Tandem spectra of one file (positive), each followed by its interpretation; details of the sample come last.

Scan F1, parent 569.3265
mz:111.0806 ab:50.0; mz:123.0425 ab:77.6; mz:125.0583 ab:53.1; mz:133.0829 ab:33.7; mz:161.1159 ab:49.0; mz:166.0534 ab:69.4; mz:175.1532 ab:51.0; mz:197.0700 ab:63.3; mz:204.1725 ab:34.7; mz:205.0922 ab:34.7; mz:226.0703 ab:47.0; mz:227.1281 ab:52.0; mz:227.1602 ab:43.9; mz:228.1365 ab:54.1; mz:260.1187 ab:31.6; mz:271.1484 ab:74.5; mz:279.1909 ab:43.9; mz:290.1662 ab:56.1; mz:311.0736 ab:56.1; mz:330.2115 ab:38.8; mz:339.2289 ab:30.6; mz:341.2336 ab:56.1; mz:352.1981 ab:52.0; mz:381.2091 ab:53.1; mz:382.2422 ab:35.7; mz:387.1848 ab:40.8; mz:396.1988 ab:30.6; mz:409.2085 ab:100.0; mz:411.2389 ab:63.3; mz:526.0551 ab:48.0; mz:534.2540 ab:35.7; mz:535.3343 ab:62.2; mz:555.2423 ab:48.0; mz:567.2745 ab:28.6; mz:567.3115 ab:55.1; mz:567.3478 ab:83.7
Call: C28H50NaO10+; most likely C28H50O10 as [M+Na]+. No structure assigned. Another ion of the same compound would help confirm this. Confidence 0.72. Elutes at 5.2 min.
Annotated peaks: 411.2389 = C22H35O7+ | 409.2085 = C18H33O10+ | 381.2091 = C17H33O9+ | 341.2336 = C19H33O5+ | 290.1662 = C21H22O+• | 279.1909 = C15H28NaO3+ | 271.1484 = C21H19+ | 227.1602 = C11H24NaO3+ | 227.1281 = C12H19O4+ | 161.1159 = C8H17O3+ | 123.0425 = C5H8NaO2+ | 111.0806 = C7H11O+

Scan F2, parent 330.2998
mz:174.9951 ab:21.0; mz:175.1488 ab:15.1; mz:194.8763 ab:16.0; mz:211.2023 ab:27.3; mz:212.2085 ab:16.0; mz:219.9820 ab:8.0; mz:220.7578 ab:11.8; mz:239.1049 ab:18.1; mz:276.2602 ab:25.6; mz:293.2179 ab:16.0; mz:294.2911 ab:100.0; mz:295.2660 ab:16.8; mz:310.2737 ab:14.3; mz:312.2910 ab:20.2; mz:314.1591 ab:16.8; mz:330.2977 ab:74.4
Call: Ion formula probably C19H40NO3+. Much of the strong signal is not assigned to this ion. Elutes at 5.2 min.

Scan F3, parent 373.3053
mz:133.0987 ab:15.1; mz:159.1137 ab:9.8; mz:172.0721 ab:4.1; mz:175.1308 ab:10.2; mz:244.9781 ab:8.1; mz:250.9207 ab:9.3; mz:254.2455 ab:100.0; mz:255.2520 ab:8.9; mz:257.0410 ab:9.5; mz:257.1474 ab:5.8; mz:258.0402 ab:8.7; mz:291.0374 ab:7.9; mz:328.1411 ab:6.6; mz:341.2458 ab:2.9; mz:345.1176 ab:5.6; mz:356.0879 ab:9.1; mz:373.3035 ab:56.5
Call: Composition C20H41N2O4+; not identified further. This scan alone may not settle the call. Elutes at 5.2 min.

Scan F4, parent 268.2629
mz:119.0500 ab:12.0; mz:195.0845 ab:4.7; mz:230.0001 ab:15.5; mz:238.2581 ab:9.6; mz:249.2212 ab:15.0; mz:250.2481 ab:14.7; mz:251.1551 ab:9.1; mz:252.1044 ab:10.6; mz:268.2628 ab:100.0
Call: Composition C17H34NO+; not identified further. This scan alone may not settle the call. Elutes at 5.2 min.

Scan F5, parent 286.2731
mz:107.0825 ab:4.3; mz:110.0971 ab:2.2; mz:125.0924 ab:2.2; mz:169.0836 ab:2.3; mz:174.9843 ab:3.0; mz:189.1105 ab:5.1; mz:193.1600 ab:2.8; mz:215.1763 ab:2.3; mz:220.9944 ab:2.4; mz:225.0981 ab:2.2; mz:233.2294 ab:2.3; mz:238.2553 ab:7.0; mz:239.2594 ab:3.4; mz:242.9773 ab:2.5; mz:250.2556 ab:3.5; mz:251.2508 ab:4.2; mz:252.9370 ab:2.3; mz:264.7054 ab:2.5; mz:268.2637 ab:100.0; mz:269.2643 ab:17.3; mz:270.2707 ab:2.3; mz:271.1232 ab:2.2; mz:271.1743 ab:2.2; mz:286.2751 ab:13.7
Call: Composition C17H36NO2+; not identified further. This scan alone may not settle the call. Confidence 0.98. Elutes at 5.2 min.
Annotated peaks: 286.2751 = C17H36NO2+ (precursor) | 268.2637 = C17H34NO+
Candidates for C17H35NO2 [M+H]+, with the chance of each: 3-hydroxy-N-methylhexadecanamide, CCCCCCCCCCCCCC(O)CC(=O)NC (0.10) | not listed (0.90)

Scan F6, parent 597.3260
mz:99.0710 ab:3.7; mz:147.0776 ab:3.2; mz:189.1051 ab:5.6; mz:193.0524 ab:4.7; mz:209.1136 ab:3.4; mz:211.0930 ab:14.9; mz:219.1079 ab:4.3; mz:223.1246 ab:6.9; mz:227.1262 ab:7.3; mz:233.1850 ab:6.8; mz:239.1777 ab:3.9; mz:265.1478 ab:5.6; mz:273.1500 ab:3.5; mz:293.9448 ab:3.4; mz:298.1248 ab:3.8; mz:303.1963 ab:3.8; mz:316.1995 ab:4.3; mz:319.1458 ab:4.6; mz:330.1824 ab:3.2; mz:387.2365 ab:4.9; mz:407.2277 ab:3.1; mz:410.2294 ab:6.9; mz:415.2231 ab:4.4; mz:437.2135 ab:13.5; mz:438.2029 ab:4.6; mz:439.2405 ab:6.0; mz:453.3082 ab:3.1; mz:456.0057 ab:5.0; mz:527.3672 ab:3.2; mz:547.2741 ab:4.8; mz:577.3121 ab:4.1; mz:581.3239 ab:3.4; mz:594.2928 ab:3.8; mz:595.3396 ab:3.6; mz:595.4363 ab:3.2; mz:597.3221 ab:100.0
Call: Ion formula probably C29H50NaO11+. This scan alone may not settle the call. Elutes at 5.2 min.

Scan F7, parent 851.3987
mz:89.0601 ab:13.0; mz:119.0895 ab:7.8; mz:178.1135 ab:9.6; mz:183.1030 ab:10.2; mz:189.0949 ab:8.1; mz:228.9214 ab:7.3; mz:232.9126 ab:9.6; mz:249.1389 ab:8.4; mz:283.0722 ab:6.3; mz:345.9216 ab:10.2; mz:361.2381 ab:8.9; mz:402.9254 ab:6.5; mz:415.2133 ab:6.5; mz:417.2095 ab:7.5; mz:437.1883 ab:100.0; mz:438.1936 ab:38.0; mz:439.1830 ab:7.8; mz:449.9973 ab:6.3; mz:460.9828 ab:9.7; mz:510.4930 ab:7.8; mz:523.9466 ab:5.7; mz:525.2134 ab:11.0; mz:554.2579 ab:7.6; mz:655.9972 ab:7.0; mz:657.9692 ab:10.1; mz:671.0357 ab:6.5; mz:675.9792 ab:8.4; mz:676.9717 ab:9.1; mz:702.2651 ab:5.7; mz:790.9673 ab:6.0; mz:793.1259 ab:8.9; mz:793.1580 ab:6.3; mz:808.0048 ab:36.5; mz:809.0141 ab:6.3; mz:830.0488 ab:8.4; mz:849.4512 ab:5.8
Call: Ion formula probably C48H60NaO12+. This scan alone may not settle the call. Confidence 0.77. Elutes at 5.3 min.
Annotated peaks: 525.2134 = C29H33O9+ | 439.1830 = C18H31O12+ | 415.2133 = C24H31O6+ | 361.2381 = C22H33O4+ | 283.0722 = C18H12NaO2+
Candidates for C24H30O6 [2M+Na]+, with the chance of each: Eplerenone, COC(=O)C1CC2=CC(=O)CCC2(C)C23OC2CC2(C)C(CCC24CCC(=O)O4)C13 (0.30) | not listed (0.70)

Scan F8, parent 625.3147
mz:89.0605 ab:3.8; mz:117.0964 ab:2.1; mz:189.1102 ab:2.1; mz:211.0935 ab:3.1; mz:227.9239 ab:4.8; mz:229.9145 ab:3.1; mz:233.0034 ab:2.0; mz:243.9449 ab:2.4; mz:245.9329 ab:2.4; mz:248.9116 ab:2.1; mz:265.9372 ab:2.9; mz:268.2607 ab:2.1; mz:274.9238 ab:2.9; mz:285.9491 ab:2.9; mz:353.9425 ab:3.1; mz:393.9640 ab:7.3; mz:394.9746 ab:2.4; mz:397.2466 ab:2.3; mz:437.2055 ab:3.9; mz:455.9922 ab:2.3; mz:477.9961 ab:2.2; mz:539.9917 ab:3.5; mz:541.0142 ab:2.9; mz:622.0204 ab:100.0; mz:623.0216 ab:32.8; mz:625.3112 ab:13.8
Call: Ion formula probably C30H50NaO12+. This scan alone may not settle the call. Much of the strong signal is not assigned to this ion. Elutes at 5.3 min.

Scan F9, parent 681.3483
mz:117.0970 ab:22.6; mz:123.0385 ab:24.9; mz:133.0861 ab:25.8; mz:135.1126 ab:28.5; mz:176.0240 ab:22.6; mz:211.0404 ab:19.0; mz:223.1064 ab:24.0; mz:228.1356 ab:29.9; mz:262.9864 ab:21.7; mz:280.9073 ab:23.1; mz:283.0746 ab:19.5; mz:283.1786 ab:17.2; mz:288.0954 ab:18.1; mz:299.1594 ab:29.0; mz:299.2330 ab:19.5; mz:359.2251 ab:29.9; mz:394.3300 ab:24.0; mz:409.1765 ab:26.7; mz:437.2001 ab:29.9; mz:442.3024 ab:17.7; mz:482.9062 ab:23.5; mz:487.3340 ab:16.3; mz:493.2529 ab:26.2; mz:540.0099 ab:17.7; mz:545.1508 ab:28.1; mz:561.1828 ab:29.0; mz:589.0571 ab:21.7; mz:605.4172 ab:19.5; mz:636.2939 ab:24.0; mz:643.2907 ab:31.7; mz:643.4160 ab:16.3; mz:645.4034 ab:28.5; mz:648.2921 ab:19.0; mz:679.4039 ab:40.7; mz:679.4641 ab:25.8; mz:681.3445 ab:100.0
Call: Ion formula probably C33H54NaO13+. Another ion of the same compound would help confirm this. Much of the strong signal is not assigned to this ion. Elutes at 5.3 min.

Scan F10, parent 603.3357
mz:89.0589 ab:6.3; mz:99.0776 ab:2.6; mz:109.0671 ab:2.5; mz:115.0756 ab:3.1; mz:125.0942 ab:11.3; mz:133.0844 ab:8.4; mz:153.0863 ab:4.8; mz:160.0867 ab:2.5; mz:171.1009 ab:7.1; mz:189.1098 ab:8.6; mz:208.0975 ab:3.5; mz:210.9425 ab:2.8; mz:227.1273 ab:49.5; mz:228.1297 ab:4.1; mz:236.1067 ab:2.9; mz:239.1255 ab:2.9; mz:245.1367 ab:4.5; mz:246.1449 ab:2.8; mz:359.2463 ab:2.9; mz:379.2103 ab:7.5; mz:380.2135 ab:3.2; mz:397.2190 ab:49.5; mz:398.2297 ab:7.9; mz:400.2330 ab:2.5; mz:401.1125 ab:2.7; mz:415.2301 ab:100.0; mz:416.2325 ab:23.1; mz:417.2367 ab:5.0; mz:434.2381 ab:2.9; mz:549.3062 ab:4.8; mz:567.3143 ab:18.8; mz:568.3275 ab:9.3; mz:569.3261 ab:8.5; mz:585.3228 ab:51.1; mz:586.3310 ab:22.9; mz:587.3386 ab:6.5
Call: Ion formula probably C30H51O12+. Elutes at 5.3 min.
Annotated peaks: 586.3310 = C30H50O11+• | 585.3228 = C30H49O11+ | 567.3143 = C30H47O10+ | 549.3062 = C30H45O9+ | 415.2301 = C21H35O8+ | 397.2190 = C21H33O7+ | 379.2103 = C21H31O6+ | 245.1367 = C12H21O5+ | 227.1273 = C12H19O4+ | 171.1009 = C9H15O3+ | 89.0589 = C4H9O2+

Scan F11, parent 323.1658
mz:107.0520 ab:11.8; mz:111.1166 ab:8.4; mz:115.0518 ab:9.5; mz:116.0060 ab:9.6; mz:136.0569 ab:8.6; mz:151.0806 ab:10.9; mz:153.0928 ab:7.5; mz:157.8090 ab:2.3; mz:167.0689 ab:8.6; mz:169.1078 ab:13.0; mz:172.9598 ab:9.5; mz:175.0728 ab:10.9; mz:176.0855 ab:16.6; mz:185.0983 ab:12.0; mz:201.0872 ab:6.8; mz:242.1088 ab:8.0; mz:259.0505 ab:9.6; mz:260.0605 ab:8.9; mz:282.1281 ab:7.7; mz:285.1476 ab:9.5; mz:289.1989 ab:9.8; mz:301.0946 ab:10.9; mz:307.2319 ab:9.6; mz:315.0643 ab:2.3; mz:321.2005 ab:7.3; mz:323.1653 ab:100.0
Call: Ion formula probably C21H23O3+. This scan alone may not settle the call. Elutes at 5.3 min.

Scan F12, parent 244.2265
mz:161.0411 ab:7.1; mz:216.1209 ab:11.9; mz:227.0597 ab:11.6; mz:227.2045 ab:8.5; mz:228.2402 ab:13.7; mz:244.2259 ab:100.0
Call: Ion formula probably C14H30NO2+. Elutes at 5.4 min.

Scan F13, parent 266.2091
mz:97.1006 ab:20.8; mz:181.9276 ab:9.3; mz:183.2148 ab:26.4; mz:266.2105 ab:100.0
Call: Composition C14H29NNaO2+; not identified further. Another ion of the same compound would help confirm this. Elutes at 5.4 min.

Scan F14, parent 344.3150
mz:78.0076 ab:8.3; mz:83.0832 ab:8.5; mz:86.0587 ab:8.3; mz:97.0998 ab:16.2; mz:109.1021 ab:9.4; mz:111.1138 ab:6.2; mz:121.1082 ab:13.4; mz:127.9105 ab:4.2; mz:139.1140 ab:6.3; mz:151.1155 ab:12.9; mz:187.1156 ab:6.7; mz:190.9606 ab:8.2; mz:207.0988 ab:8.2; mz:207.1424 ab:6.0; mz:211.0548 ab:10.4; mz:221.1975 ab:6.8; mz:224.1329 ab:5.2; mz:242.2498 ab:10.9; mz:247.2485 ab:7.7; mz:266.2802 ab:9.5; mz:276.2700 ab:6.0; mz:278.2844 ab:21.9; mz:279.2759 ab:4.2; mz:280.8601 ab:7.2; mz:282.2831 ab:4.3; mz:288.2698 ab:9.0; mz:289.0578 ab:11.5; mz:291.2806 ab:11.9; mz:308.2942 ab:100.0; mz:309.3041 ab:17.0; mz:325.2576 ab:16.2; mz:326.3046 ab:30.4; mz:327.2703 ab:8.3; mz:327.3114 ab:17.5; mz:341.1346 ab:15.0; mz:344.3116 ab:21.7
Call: C20H42NO3+; most likely C20H41NO3 as [M+H]+. No structure assigned. Confidence 0.72. Elutes at 5.4 min.
Annotated peaks: 344.3116 = C20H42NO3+ (precursor) | 326.3046 = C20H40NO2+ | 308.2942 = C20H38NO+ | 278.2844 = C19H36N+ | 276.2700 = C19H34N+ | 109.1021 = C8H13+ | 97.0998 = C7H13+

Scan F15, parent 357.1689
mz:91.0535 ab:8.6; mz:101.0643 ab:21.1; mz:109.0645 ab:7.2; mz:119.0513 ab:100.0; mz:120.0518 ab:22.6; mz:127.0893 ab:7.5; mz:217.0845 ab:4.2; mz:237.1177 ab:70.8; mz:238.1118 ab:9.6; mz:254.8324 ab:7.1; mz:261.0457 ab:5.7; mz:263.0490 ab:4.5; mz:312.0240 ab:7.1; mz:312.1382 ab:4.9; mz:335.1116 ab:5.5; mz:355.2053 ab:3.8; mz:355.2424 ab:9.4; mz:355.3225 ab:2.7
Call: Ion formula probably C21H25O5+. This scan alone may not settle the call. Much of the strong signal is not assigned to this ion. Elutes at 5.5 min.

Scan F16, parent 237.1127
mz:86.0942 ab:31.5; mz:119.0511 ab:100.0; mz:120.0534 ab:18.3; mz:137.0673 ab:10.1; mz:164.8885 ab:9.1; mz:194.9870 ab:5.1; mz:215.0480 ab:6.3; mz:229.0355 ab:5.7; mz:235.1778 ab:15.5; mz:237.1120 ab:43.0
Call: Composition C13H17O4+; not identified further. This scan alone may not settle the call. Much of the strong signal is not assigned to this ion. Elutes at 5.5 min.

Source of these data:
Source: Homo sapiens
Acquired on: maXis
Preparation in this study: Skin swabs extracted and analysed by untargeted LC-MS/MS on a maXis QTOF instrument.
Material: skin swab
Clinical group: psoriasis
Project: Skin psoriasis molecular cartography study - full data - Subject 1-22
